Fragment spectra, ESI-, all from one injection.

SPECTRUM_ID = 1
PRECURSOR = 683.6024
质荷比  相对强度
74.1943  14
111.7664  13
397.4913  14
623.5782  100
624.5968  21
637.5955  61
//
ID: Ion formula C41H80NO6-; adduct and structure open. The selected precursor is its M+1 isotope peak. RT 17.6 min. CE 30.

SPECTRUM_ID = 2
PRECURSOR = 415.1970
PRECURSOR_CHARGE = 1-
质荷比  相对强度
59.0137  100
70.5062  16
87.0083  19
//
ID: Ion formula C20H31O9-; adduct and structure open. Confidence 0.96. The spectrum may be mixed. RT 17.6 min. CE 30.
Annotated peaks: 87.0083 C3H3O3- | 59.0137 C2H3O2-

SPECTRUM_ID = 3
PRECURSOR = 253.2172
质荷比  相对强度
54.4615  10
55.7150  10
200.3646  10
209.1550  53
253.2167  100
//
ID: Ion formula C16H29O2-; adduct and structure open. A better scan would help confirm this. Confidence 0.98. The spectrum may be mixed. RT 17.6 min. CE 30.
Annotated peaks: 253.2167 precursor | 209.1550 C13H21O2- loss of C3H8

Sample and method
Source: Caenorhabditis elegans
MS platform: Thermo Orbitrap ID-X Tribrid
Sample metadata: genotype: wild type; method: negative mode lipidomics, C18; time: day 1 adult; medium: NGM plates with OP50, 51 mM NaCl; material: whole worms (day 1 adults); sample source: C.Elegans tissue
Dataset: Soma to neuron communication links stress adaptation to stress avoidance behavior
